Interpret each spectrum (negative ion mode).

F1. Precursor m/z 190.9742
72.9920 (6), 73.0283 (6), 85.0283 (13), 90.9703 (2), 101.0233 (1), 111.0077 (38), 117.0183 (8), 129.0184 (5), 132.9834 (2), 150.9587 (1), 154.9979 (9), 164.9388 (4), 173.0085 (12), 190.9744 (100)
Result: Mass differences fit HPO3 to 111.0077. Fragments with one fitting formula: 111.0077 C5H3O3-, 72.9920 C2HO3-. The spectrum may be mixed. RT = 903 s CE 35.

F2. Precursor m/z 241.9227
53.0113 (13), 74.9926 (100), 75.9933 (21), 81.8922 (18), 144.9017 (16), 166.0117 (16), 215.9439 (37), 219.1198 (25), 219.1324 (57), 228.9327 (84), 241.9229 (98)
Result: Reads as inorganic or metal-containing ion. Estimated probability 0.80. RT = 876 s CE 35.

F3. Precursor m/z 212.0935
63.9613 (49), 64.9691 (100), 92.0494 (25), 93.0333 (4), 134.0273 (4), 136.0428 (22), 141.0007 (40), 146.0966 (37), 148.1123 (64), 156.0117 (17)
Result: Fragments with one fitting formula: 148.1123 C10H14N-, 146.0966 C10H12N-. The spectrum may be mixed. RT = 887 s CE 35.

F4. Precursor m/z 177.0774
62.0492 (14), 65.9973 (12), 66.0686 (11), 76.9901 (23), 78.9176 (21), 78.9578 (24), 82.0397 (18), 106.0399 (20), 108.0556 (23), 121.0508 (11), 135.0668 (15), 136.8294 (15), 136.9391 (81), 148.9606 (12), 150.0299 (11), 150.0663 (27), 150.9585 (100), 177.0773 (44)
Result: Mass differences fit HCN to 150.0663, C2H2O to 135.0668. RT = 846 s CE 35.

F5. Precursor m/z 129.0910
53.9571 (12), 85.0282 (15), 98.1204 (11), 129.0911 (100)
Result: Best ion formula, uncertain: C7H13O2-. RT = 871 s CE 35.

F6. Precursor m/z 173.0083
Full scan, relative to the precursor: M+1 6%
74.9926 (14), 85.0284 (100, C4H5O2- (loss of C2O4)), 90.9702 (5), 111.0077 (10, C5H3O3- (loss of CH2O3)), 129.0184 (19, C5H5O4- (loss of CO2)), 132.9834 (29), 154.9468 (3)
Result: Best ion formula, uncertain: C6H5O6-. Another ion of the same compound would help confirm this. Estimated probability 0.67. RT = 882 s CE 35.

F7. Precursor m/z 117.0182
59.0127 (17, C2H3O2- (loss of C2H2O2)), 73.0283 (100, C3H5O2- (loss of CO2)), 74.9926 (6), 76.9902 (4), 90.0086 (16), 99.0076 (9, C4H3O3- (loss of H2O)), 99.9247 (17), 117.0184 (22, precursor)
Result: C4H5O4-; most likely C4H6O4 as [M-H]-. No structure assigned. Estimated probability 0.89. RT = 862 s CE 35.
Chance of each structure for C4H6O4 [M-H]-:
- 0.12 Succinic acid, O=C(O)CCC(=O)O
- 0.06 2-(2-hydroxyoxiran-2-yl)acetic acid, O=C(O)CC1(O)CO1
- 0.06 Erythronolactone, O=C1OCC(O)C1O
- 0.04 3-Methoxy-3-oxopropanoic acid, COC(=O)CC(=O)O
- 0.72 something else

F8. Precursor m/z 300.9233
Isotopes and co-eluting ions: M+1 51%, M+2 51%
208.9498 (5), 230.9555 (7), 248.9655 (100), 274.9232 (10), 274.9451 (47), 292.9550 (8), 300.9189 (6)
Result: Reads as inorganic or metal-containing ion. Estimated probability 0.80. RT = 906 s CE 35.

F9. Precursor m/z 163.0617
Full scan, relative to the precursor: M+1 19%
65.0134 (11, C3HN2- (loss of C4H6N2O)), 65.9974 (6, C3NO- (loss of C4H7N3)), 81.0447 (8, C4H5N2- (loss of C3H2N2O)), 82.0399 (30, C3H4N3- (loss of C4H3NO)), 83.0240 (5, C3H3N2O- (loss of C4H4N2)), 95.0603 (7, C5H7N2- (loss of C2N2O)), 103.8488 (4), 106.0400 (4, C5H4N3- (loss of C2H3NO)), 118.9918 (8), 120.0438 (7), 120.0557 (12, C6H6N3- (loss of HNCO)), 121.0398 (21, C6H5N2O- (loss of CH2N2)), 121.0510 (100, C5H5N4- (loss of C2H2O)), 128.1655 (4), 134.9809 (4), 135.0445 (7), 136.0508 (28, C6H6N3O- (loss of HCN)), 146.0354 (5, C7H4N3O- (loss of NH3)), 148.0104 (4), 163.0616 (46, precursor)
Result: Best ion formula, uncertain: C7H7N4O-. Another ion of the same compound would help confirm this. Estimated probability 0.73. RT = 885 s CE 35.

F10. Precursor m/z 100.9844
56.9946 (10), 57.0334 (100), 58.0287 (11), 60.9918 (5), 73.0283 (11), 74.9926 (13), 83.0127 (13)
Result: No confident match or formula. The spectrum may be mixed. RT = 840 s CE 35.

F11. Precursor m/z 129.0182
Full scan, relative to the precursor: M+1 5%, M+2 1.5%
74.9927 (8), 85.0283 (100, C4H5O2- (loss of CO2)), 129.0183 (6, precursor)
Result: Best ion formula, uncertain: C5H5O4-. Estimated probability 0.52. RT = 894 s CE 35.

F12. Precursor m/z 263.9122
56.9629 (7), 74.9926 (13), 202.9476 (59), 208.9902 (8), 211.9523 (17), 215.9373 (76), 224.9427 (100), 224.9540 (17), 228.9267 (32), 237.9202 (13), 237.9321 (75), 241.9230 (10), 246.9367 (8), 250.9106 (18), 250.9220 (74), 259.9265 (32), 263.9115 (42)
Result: Reads as inorganic or metal-containing ion. Estimated probability 0.80. RT = 877 s CE 35.

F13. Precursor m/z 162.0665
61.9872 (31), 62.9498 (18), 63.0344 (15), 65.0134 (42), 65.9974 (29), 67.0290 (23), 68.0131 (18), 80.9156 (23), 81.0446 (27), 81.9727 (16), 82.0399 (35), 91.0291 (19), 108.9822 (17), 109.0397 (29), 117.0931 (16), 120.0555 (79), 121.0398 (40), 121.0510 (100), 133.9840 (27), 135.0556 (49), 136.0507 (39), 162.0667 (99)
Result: Mass differences fit HCN to 135.0556, C2H2O to 120.0555. Formula candidates: C8H8N3O- (score 0.54, explains 71%). If C8H8N3O-: peaks explained: 136.0507 C6H6N3O-, 135.0556 C7H7N2O-, 121.0398 C6H5N2O-, 120.0555 C6H6N3-, 109.0397 C5H5N2O-, 91.0291 C5H3N2-, 82.0399 C3H4N3-, 81.0446 C4H5N2-, 68.0131 C3H2NO-, 67.0290 C3H3N2-, 65.9974 C3NO-, 65.0134 C3HN2-. RT = 872 s CE 35.

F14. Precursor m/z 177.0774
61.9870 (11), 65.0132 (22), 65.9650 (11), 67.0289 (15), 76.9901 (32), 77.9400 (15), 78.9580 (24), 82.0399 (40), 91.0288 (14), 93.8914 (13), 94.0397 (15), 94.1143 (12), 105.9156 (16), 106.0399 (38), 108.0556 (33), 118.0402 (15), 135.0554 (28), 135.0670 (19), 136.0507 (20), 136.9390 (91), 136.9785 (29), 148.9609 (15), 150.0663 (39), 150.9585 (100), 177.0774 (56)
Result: Mass differences fit HCN to 150.0663, C2H2O to 135.0670. Fragments with one fitting formula: 67.0289 C3H3N2-. RT = 898 s CE 35.

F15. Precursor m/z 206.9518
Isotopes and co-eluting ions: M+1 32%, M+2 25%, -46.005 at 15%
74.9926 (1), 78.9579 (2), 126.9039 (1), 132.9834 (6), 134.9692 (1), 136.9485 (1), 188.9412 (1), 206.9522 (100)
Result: Reads as inorganic or metal-containing ion. Estimated probability 0.80. RT = 883 s CE 35.

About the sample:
Acquired on: Q Exactive
Material: standard mix of compounds in water
Method: HILIC negative mode DDA
Run type: standard
This injection: chromatography: HILIC; SeQuant ZIC- pHILIC (150 x 2.1mm,5um); sample source: Standards
Data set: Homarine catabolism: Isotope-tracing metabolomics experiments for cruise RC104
